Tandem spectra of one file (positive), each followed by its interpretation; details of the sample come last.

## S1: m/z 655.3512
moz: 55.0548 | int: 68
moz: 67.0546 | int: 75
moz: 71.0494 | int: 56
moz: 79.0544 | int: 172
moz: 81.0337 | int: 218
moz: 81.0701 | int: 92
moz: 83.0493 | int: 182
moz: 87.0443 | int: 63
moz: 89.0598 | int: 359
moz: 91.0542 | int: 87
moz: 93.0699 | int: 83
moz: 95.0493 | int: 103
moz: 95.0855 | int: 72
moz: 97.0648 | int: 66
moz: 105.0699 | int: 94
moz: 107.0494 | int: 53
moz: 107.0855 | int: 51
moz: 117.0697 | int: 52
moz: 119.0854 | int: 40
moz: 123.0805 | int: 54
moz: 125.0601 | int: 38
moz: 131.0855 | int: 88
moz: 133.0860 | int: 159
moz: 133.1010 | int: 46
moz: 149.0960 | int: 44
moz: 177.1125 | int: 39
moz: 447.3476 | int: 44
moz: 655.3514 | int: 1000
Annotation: By mass alone: 149.0960 C10H13O+, 131.0855 C10H11+, 125.0601 C7H9O2+, 123.0805 C8H11O+, 119.0854 C9H11+, 117.0697 C9H9+, 107.0855 C8H11+, 107.0494 C7H7O+, 105.0699 C8H9+, 97.0648 C6H9O+, 95.0855 C7H11+, 95.0493 C6H7O+, 93.0699 C7H9+, 91.0542 C7H7+, 89.0598 C4H9O2+, 87.0443 C4H7O2+, 83.0493 C5H7O+, 81.0701 C6H9+, 81.0337 C5H5O+, 79.0544 C6H7+, 71.0494 C4H7O+, 67.0546 C5H7+, 55.0548 C4H7+. Often a marker: 91.0542 (benzyl or tropylium), 89.0598 (polyethylene glycol unit); isomers are possible. Candidate ion formulas, none certain: C30H55O15+ (100% of fragment height); C34H55O10S+ (100% of fragment height). RT 207 s.

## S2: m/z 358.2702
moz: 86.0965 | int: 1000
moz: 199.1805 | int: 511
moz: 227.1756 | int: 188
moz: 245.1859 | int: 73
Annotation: Likely formula C18H35N3O4 ([M+H]+, ion C18H36N3O4+). (p = 0.99). RT 205 s.
Possible structures for C18H35N3O4 [M+H]+ (probability): Leu-leu-leu, CC(C)CC(N)C(=O)NC(CC(C)C)C(=O)NC(CC(C)C)C(=O)O, p=0.15; Ile-Ile-Ile, CCC(C)C(N)C(=O)NC(C(=O)NC(C(=O)O)C(C)CC)C(C)CC, p=0.04; none of these, p=0.81
Peak formulas, by exact mass: 86.0965 C5H12N+; 199.1805 C11H23N2O+; 227.1756 C12H23N2O2+; 245.1859 C12H25N2O3+

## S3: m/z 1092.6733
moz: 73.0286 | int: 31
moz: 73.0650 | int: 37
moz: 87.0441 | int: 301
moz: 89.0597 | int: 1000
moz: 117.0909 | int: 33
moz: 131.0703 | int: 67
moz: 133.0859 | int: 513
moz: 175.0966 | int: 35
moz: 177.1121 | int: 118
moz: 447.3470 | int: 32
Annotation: [M+NH4]+ of C48H98O25, probably OCCOCCOCCOCCOCCOCCOCCOCCOCCOCCOCCOCCOCCOCCOCCOCCOCCOCCOCCOCCOCCOCCOCCOCCO. (p = 0.71). RT 221 s.
Possible structures for C48H98O25 [M+NH4]+ (probability): OCCOCCOCCOCCOCCOCCOCCOCCOCCOCCOCCOCCOCCOCCOCCOCCOCCOCCOCCOCCOCCOCCOCCOCCO, p=0.71; none of these, p=0.29
Peak formulas, by exact mass: 87.0441 C4H7O2+; 89.0597 C4H9O2+ from *CCOCCO; 131.0703 C6H11O3+; 177.1121 C8H17O4+ from *CCOCCOCCOCCO

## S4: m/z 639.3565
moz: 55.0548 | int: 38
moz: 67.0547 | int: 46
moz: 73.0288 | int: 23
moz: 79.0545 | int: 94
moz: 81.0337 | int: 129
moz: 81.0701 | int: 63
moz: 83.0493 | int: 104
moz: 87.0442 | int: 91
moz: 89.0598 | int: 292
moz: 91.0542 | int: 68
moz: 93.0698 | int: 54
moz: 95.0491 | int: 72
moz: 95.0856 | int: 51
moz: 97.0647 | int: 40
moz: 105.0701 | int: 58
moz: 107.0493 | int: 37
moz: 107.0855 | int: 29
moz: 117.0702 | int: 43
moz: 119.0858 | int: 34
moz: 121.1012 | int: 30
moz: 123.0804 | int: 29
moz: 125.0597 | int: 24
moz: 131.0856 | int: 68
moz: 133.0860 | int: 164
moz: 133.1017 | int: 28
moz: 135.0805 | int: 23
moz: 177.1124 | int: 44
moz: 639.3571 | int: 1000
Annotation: Likely formula C28H56O14 ([M+Na]+, ion C28H56NaO14+). This ion alone may not settle the call. (p = 0.84). RT 208 s.
Peak formulas, by exact mass: 55.0548 C4H7+; 67.0547 C5H7+; 73.0288 C3H5O2+; 79.0545 C6H7+; 81.0337 C5H5O+; 81.0701 C6H9+; 83.0493 C5H7O+; 87.0442 C4H7O2+; 89.0598 C4H9O2+; 91.0542 C7H7+; 93.0698 C7H9+; 95.0491 C6H7O+; 95.0856 C7H11+; 97.0647 C6H9O+; 105.0701 C8H9+; 107.0493 C7H7O+; 107.0855 C8H11+; 117.0702 C9H9+; 119.0858 C9H11+; 121.1012 C9H13+; 123.0804 C8H11O+; 125.0597 C7H9O2+; 131.0856 C10H11+; 135.0805 C9H11O+; 177.1124 C8H17O4+; 639.3571 C28H56NaO14+ (precursor)

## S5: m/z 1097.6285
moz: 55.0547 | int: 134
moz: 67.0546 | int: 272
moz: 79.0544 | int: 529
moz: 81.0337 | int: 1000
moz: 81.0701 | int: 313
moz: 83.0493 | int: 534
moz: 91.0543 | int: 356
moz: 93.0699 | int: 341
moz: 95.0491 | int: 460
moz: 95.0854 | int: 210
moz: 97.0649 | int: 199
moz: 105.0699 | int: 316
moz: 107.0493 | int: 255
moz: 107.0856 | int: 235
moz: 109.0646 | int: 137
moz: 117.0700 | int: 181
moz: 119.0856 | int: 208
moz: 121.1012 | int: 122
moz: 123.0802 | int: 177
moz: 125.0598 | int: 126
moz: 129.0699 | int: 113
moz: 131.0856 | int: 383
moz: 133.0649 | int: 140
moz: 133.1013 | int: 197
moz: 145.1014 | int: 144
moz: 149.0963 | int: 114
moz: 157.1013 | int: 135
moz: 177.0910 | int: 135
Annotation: [M+Na]+ of C48H98O25; best candidate, uncertain: OCCOCCOCCOCCOCCOCCOCCOCCOCCOCCOCCOCCOCCOCCOCCOCCOCCOCCOCCOCCOCCOCCOCCOCCO. This ion alone may not settle the call. (p = 0.65). RT 222 s.
Peak formulas, by exact mass: 55.0547 C4H7+; 67.0546 C5H7+; 79.0544 C6H7+; 81.0337 C5H5O+; 81.0701 C6H9+; 83.0493 C5H7O+; 91.0543 C7H7+; 93.0699 C7H9+; 95.0491 C6H7O+; 95.0854 C7H11+; 97.0649 C6H9O+; 105.0699 C8H9+; 107.0493 C7H7O+; 107.0856 C8H11+; 109.0646 C7H9O+; 117.0700 C9H9+; 119.0856 C9H11+; 121.1012 C9H13+; 123.0802 C8H11O+; 125.0598 C7H9O2+; 129.0699 C10H9+; 131.0856 C10H11+; 133.0649 C9H9O+; 145.1014 C11H13+; 149.0963 C10H13O+; 157.1013 C12H13+; 177.0910 C11H13O2+

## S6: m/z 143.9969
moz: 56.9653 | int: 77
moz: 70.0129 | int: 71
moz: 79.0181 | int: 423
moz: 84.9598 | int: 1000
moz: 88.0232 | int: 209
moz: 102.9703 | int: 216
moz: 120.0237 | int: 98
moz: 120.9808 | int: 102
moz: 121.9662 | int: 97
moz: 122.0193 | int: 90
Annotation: Likely inorganic or metal-containing ion. This scan alone may not settle the call. (p = 0.78). RT 209 s.

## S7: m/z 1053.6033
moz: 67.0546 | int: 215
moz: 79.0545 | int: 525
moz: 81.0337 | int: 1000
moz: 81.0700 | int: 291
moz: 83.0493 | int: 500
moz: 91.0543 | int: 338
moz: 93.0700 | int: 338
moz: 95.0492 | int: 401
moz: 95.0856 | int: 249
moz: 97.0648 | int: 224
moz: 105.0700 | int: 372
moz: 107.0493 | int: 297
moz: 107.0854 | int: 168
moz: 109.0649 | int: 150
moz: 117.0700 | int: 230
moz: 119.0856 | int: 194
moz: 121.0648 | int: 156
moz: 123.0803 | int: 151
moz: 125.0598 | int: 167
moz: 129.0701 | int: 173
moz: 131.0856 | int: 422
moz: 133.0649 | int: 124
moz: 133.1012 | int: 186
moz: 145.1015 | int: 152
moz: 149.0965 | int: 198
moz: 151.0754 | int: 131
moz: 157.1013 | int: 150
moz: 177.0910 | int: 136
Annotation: [M+Na]+ of C46H94O24; best candidate, uncertain: OCCOCCOCCOCCOCCOCCOCCOCCOCCOCCOCCOCCOCCOCCOCCOCCOCCOCCOCCOCCOCCOCCOCCO. This ion alone may not settle the call. (p = 0.57). RT 220 s.
Peak formulas, by exact mass: 67.0546 C5H7+; 79.0545 C6H7+; 81.0337 C5H5O+; 81.0700 C6H9+; 83.0493 C5H7O+; 91.0543 C7H7+; 93.0700 C7H9+; 95.0492 C6H7O+; 95.0856 C7H11+; 97.0648 C6H9O+; 105.0700 C8H9+; 107.0493 C7H7O+; 107.0854 C8H11+; 109.0649 C7H9O+; 117.0700 C9H9+; 119.0856 C9H11+; 121.0648 C8H9O+; 123.0803 C8H11O+; 125.0598 C7H9O2+; 129.0701 C10H9+; 131.0856 C10H11+; 133.0649 C9H9O+; 145.1015 C11H13+; 149.0965 C10H13O+; 151.0754 C9H11O2+; 157.1013 C12H13+; 177.0910 C11H13O2+

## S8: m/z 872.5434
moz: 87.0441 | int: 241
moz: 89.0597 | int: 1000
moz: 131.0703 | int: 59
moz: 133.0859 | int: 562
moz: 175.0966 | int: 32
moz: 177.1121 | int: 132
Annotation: [M+NH4]+ of C38H78O20, probably OCCOCCOCCOCCOCCOCCOCCOCCOCCOCCOCCOCCOCCOCCOCCOCCOCCOCCOCCO. (p = 0.73). RT 207 s.
Possible structures for C38H78O20 [M+NH4]+ (probability): OCCOCCOCCOCCOCCOCCOCCOCCOCCOCCOCCOCCOCCOCCOCCOCCOCCOCCOCCO, p=0.73; none of these, p=0.27
Peak formulas, by exact mass: 87.0441 C4H7O2+; 89.0597 C4H9O2+ from *CCOCCO; 131.0703 C6H11O3+; 177.1121 C8H17O4+ from *CCOCCOCCOCCO

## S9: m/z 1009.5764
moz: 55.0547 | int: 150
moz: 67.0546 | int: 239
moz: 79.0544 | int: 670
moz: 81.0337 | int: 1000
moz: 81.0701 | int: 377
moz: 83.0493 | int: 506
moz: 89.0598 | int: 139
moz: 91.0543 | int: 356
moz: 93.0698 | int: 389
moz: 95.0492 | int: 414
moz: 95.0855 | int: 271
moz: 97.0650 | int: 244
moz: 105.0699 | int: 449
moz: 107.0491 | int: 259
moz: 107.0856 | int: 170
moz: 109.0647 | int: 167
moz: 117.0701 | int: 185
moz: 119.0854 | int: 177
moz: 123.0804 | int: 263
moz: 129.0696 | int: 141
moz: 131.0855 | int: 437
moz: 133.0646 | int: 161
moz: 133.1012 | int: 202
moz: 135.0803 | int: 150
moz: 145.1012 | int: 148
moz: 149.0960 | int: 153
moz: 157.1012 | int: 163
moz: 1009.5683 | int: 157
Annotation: [M+Na]+ of C44H90O23, probably OCCOCCOCCOCCOCCOCCOCCOCCOCCOCCOCCOCCOCCOCCOCCOCCOCCOCCOCCOCCOCCOCCO. This ion alone may not settle the call. (p = 0.70). RT 216 s.
Peak formulas, by exact mass: 55.0547 C4H7+; 67.0546 C5H7+; 79.0544 C6H7+; 81.0337 C5H5O+; 81.0701 C6H9+; 83.0493 C5H7O+; 89.0598 C4H9O2+ from *CCOCCO; 91.0543 C7H7+; 93.0698 C7H9+; 95.0492 C6H7O+; 95.0855 C7H11+; 97.0650 C6H9O+; 105.0699 C8H9+; 107.0491 C7H7O+; 107.0856 C8H11+; 109.0647 C7H9O+; 117.0701 C9H9+; 119.0854 C9H11+; 123.0804 C8H11O+; 129.0696 C10H9+; 131.0855 C10H11+; 133.0646 C9H9O+; 135.0803 C9H11O+; 145.1012 C11H13+; 149.0960 C10H13O+; 157.1012 C12H13+; 1009.5683 C44H90NaO23+ (precursor)

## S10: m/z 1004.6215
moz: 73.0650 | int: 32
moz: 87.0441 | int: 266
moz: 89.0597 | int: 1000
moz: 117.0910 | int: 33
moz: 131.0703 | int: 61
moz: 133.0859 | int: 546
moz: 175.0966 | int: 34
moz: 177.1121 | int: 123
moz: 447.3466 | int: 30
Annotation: [M+NH4]+ of C44H90O23, probably OCCOCCOCCOCCOCCOCCOCCOCCOCCOCCOCCOCCOCCOCCOCCOCCOCCOCCOCCOCCOCCOCCO. (p = 0.75). RT 216 s.
Possible structures for C44H90O23 [M+NH4]+ (probability): OCCOCCOCCOCCOCCOCCOCCOCCOCCOCCOCCOCCOCCOCCOCCOCCOCCOCCOCCOCCOCCOCCO, p=0.75; none of these, p=0.25
Peak formulas, by exact mass: 87.0441 C4H7O2+; 89.0597 C4H9O2+ from *CCOCCO; 131.0703 C6H11O3+; 177.1121 C8H17O4+ from *CCOCCOCCOCCO

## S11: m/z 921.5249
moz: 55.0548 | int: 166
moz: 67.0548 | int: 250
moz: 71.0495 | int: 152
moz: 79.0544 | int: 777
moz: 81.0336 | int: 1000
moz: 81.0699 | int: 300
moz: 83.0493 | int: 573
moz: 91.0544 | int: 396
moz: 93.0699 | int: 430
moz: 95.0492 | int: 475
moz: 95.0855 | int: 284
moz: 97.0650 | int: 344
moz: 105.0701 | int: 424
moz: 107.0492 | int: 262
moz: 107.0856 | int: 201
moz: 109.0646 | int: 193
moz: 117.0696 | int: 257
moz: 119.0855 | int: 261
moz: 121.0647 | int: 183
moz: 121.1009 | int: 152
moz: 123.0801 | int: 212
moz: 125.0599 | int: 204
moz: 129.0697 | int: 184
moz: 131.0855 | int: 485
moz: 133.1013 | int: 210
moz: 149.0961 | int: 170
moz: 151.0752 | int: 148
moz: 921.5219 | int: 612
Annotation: [M+Na]+ of C40H82O21; best candidate, uncertain: OCCOCCOCCOCCOCCOCCOCCOCCOCCOCCOCCOCCOCCOCCOCCOCCOCCOCCOCCOCCO. This scan alone may not settle the call. (p = 0.60). RT 210 s.
Possible structures for C40H82O21 [M+Na]+ (probability): OCCOCCOCCOCCOCCOCCOCCOCCOCCOCCOCCOCCOCCOCCOCCOCCOCCOCCOCCOCCO, p=0.60; none of these, p=0.40
Peak formulas, by exact mass: 55.0548 C4H7+; 67.0548 C5H7+; 71.0495 C4H7O+; 79.0544 C6H7+; 81.0336 C5H5O+; 81.0699 C6H9+; 83.0493 C5H7O+; 91.0544 C7H7+; 93.0699 C7H9+; 95.0492 C6H7O+; 95.0855 C7H11+; 97.0650 C6H9O+; 105.0701 C8H9+; 107.0492 C7H7O+; 107.0856 C8H11+; 109.0646 C7H9O+; 117.0696 C9H9+; 119.0855 C9H11+; 121.0647 C8H9O+; 121.1009 C9H13+; 123.0801 C8H11O+; 125.0599 C7H9O2+; 129.0697 C10H9+; 131.0855 C10H11+; 149.0961 C10H13O+; 151.0752 C9H11O2+; 921.5219 C40H82NaO21+ (precursor)

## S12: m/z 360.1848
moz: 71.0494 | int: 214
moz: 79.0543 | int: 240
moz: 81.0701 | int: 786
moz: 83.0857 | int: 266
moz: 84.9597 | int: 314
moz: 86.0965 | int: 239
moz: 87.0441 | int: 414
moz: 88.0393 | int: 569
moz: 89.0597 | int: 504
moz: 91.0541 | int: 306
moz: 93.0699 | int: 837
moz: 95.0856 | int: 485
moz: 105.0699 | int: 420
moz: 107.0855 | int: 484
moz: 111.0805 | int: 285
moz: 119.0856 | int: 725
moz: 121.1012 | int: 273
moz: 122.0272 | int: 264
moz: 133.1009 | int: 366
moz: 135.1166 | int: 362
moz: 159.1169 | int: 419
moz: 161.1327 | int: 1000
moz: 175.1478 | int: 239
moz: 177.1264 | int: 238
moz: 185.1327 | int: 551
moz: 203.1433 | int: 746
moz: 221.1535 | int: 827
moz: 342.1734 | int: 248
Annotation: Likely formula C17H29NO5S ([M+H]+, ion C17H30NO5S+). (p = 0.89). RT 212 s.
Peak formulas, by exact mass: 71.0494 C4H7O+; 79.0543 C6H7+; 81.0701 C6H9+; 83.0857 C6H11+; 86.0965 C5H12N+; 87.0441 C4H7O2+; 88.0393 C3H6NO2+; 91.0541 C7H7+; 93.0699 C7H9+; 95.0856 C7H11+; 105.0699 C8H9+; 107.0855 C8H11+; 111.0805 C7H11O+; 119.0856 C9H11+; 121.1012 C9H13+; 122.0272 C3H8NO2S+; 135.1166 C10H15+; 159.1169 C12H15+; 161.1327 C12H17+; 175.1478 C13H19+; 185.1327 C14H17+; 203.1433 C14H19O+; 221.1535 C14H21O2+; 342.1734 C17H28NO4S+ (H2O lost)

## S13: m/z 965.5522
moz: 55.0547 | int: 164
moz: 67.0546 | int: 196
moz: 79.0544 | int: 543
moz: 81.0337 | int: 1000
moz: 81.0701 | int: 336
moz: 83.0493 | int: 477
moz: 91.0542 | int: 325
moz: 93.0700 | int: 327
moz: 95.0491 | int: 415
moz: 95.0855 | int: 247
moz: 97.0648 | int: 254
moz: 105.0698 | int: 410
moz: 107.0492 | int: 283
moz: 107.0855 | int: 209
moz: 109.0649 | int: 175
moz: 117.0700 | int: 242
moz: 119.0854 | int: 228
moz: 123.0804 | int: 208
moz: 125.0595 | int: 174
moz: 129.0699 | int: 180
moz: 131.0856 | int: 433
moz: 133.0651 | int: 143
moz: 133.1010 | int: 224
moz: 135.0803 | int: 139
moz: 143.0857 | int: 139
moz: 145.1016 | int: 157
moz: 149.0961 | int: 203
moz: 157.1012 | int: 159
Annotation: Best ion formula, uncertain: C44H85O22+. This ion alone may not settle the call. (p = 0.52). RT 214 s.
Peak formulas, by exact mass: 55.0547 C4H7+; 67.0546 C5H7+; 79.0544 C6H7+; 81.0337 C5H5O+; 81.0701 C6H9+; 83.0493 C5H7O+; 91.0542 C7H7+; 93.0700 C7H9+; 95.0491 C6H7O+; 95.0855 C7H11+; 97.0648 C6H9O+; 105.0698 C8H9+; 107.0492 C7H7O+; 107.0855 C8H11+; 109.0649 C7H9O+; 117.0700 C9H9+; 119.0854 C9H11+; 123.0804 C8H11O+; 125.0595 C7H9O2+; 129.0699 C10H9+; 131.0856 C10H11+; 133.0651 C9H9O+; 135.0803 C9H11O+; 143.0857 C11H11+; 145.1016 C11H13+; 149.0961 C10H13O+; 157.1012 C12H13+

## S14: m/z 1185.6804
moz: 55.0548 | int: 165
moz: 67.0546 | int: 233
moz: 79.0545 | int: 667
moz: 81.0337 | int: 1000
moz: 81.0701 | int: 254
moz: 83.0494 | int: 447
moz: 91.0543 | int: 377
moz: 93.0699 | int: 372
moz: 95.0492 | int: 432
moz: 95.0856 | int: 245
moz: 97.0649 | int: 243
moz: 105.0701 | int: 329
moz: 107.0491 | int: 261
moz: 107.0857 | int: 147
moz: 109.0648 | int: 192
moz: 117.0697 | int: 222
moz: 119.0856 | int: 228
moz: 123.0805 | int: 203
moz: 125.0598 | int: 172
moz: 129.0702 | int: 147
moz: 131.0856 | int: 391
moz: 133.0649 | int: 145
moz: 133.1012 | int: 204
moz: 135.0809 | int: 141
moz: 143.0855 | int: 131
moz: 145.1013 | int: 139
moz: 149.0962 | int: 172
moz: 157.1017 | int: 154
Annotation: Best ion formula, uncertain: C52H106NaO27+. This ion alone may not settle the call. (p = 0.73). RT 226 s.
Peak formulas, by exact mass: 55.0548 C4H7+; 67.0546 C5H7+; 79.0545 C6H7+; 81.0337 C5H5O+; 81.0701 C6H9+; 83.0494 C5H7O+; 91.0543 C7H7+; 93.0699 C7H9+; 95.0492 C6H7O+; 95.0856 C7H11+; 97.0649 C6H9O+; 105.0701 C8H9+; 107.0491 C7H7O+; 107.0857 C8H11+; 109.0648 C7H9O+; 117.0697 C9H9+; 119.0856 C9H11+; 123.0805 C8H11O+; 125.0598 C7H9O2+; 129.0702 C10H9+; 131.0856 C10H11+; 133.0649 C9H9O+; 135.0809 C9H11O+; 143.0855 C11H11+; 145.1013 C11H13+; 149.0962 C10H13O+; 157.1017 C12H13+

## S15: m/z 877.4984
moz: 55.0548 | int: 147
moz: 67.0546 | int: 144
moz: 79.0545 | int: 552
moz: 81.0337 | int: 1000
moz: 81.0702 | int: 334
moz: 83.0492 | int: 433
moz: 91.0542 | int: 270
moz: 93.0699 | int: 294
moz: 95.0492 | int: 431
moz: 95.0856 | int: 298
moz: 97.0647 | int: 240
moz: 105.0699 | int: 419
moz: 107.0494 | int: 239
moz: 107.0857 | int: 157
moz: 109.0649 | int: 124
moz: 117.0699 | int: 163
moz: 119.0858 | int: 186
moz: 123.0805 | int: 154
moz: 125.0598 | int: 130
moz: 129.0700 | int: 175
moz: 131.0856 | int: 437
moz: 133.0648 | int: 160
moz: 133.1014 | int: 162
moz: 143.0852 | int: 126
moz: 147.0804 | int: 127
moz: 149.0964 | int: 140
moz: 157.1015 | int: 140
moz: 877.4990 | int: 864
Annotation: Likely formula C20H38O10 ([2M+H]+, ion C40H77O20+). This ion alone may not settle the call. (p = 0.71). RT 207 s.
Peak formulas, by exact mass: 55.0548 C4H7+; 67.0546 C5H7+; 79.0545 C6H7+; 81.0337 C5H5O+; 81.0702 C6H9+; 83.0492 C5H7O+; 91.0542 C7H7+; 93.0699 C7H9+; 95.0492 C6H7O+; 95.0856 C7H11+; 97.0647 C6H9O+; 105.0699 C8H9+; 107.0494 C7H7O+; 107.0857 C8H11+; 109.0649 C7H9O+; 117.0699 C9H9+; 119.0858 C9H11+; 123.0805 C8H11O+; 125.0598 C7H9O2+; 129.0700 C10H9+; 131.0856 C10H11+; 133.0648 C9H9O+; 143.0852 C11H11+; 147.0804 C10H11O+; 149.0964 C10H13O+; 157.1015 C12H13+; 877.4990 C40H77O20+ (precursor)

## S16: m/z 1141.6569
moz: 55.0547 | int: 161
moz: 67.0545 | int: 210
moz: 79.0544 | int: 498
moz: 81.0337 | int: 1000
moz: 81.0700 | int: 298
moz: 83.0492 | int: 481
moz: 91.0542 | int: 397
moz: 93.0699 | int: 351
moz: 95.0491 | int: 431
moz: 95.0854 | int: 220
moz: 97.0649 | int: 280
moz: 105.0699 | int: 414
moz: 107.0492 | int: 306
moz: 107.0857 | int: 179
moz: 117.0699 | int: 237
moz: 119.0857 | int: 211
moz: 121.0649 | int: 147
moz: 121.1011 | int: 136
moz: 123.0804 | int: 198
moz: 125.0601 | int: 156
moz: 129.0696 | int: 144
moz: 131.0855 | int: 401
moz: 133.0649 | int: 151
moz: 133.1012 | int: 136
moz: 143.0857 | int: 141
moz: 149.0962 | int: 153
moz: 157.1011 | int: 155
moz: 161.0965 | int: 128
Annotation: [M+Na]+ of C50H102O26; best candidate, uncertain: OCCOCCOCCOCCOCCOCCOCCOCCOCCOCCOCCOCCOCCOCCOCCOCCOCCOCCOCCOCCOCCOCCOCCOCCOCCO. This ion alone may not settle the call. (p = 0.61). RT 224 s.
Peak formulas, by exact mass: 55.0547 C4H7+; 67.0545 C5H7+; 79.0544 C6H7+; 81.0337 C5H5O+; 81.0700 C6H9+; 83.0492 C5H7O+; 91.0542 C7H7+; 93.0699 C7H9+; 95.0491 C6H7O+; 95.0854 C7H11+; 97.0649 C6H9O+; 105.0699 C8H9+; 107.0492 C7H7O+; 107.0857 C8H11+; 117.0699 C9H9+; 119.0857 C9H11+; 121.0649 C8H9O+; 121.1011 C9H13+; 123.0804 C8H11O+; 125.0601 C7H9O2+; 129.0696 C10H9+; 131.0855 C10H11+; 133.0649 C9H9O+; 143.0857 C11H11+; 149.0962 C10H13O+; 157.1011 C12H13+; 161.0965 C11H13O+

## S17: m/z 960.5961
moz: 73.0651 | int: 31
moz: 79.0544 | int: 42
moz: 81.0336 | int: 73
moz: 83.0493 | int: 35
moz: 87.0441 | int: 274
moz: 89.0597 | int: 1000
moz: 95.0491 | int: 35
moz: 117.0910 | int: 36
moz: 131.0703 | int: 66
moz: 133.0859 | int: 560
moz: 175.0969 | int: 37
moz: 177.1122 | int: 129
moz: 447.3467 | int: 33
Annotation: [M+NH4]+ of C42H86O22; best candidate, uncertain: OCCOCCOCCOCCOCCOCCOCCOCCOCCOCCOCCOCCOCCOCCOCCOCCOCCOCCOCCOCCOCCO. This scan alone may not settle the call. (p = 0.70). RT 214 s.
Possible structures for C42H86O22 [M+NH4]+ (probability): OCCOCCOCCOCCOCCOCCOCCOCCOCCOCCOCCOCCOCCOCCOCCOCCOCCOCCOCCOCCOCCO, p=0.70; none of these, p=0.30
Peak formulas, by exact mass: 79.0544 C6H7+; 81.0336 C5H5O+; 87.0441 C4H7O2+; 89.0597 C4H9O2+; 131.0703 C6H11O3+; 177.1122 C8H17O4+

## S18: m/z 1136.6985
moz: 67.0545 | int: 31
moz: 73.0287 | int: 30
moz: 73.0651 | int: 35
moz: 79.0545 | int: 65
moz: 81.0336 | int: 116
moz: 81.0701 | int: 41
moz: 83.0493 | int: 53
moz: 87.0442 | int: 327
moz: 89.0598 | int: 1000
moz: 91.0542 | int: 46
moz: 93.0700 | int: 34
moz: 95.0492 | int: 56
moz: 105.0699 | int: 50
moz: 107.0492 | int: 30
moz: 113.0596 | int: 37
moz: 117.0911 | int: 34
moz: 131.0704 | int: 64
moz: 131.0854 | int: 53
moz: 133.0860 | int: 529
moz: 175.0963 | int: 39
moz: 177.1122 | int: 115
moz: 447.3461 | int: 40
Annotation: [M+NH4]+ of C50H102O26; best candidate, uncertain: OCCOCCOCCOCCOCCOCCOCCOCCOCCOCCOCCOCCOCCOCCOCCOCCOCCOCCOCCOCCOCCOCCOCCOCCOCCO. (p = 0.63). RT 224 s.
Possible structures for C50H102O26 [M+NH4]+ (probability): OCCOCCOCCOCCOCCOCCOCCOCCOCCOCCOCCOCCOCCOCCOCCOCCOCCOCCOCCOCCOCCOCCOCCOCCOCCO, p=0.63; none of these, p=0.37
Peak formulas, by exact mass: 79.0545 C6H7+; 81.0336 C5H5O+; 81.0701 C6H9+; 83.0493 C5H7O+; 87.0442 C4H7O2+; 89.0598 C4H9O2+; 91.0542 C7H7+; 95.0492 C6H7O+; 105.0699 C8H9+; 131.0704 C6H11O3+; 131.0854 C10H11+; 177.1122 C8H17O4+; 447.3461 C28H47O4+

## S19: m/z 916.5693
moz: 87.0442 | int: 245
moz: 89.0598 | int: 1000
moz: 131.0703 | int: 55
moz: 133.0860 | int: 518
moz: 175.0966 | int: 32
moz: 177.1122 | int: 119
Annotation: [M+NH4]+ of C40H82O21, probably OCCOCCOCCOCCOCCOCCOCCOCCOCCOCCOCCOCCOCCOCCOCCOCCOCCOCCOCCOCCO. Class: Organooxygen compounds. (p = 0.77). RT 210 s.
Possible structures for C40H82O21 [M+NH4]+ (probability): OCCOCCOCCOCCOCCOCCOCCOCCOCCOCCOCCOCCOCCOCCOCCOCCOCCOCCOCCOCCO, p=0.77; none of these, p=0.23
Peak formulas, by exact mass: 87.0442 C4H7O2+; 89.0598 C4H9O2+ from *CCOCCO; 131.0703 C6H11O3+; 177.1122 C8H17O4+ from *CCOCCOCCOCCO

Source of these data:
Species: Homo sapiens
Mass spectrometer: Q Exactive
Study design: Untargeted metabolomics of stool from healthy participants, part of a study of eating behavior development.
Method: C18 RP-UHPLC, Q Exactive, positive mode
Extract: ethanol-water (9:1)
Material: stool
Clinical group: healthy
Dataset: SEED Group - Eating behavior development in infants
